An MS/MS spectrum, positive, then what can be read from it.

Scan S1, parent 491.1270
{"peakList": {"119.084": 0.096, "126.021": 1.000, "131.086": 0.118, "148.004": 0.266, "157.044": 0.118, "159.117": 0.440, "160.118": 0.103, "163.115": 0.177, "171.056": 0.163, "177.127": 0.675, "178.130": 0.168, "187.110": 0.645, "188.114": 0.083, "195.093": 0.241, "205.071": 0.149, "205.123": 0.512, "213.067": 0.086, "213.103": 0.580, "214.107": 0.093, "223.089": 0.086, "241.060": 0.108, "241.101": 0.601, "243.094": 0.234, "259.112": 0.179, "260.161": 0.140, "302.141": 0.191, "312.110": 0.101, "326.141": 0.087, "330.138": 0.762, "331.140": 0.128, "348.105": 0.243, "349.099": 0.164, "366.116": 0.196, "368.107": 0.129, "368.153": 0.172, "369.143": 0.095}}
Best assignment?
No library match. No confident formula. Small ions: 159.117 C12H15+, 131.086 C10H11+. tR 3.2 min.

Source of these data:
Source given for the study: animalia
Acquired on: maXis
Preparation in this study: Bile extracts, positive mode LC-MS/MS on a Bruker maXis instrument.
Method: positive mode LC-MS/MS, maXis
Material: bile
Title: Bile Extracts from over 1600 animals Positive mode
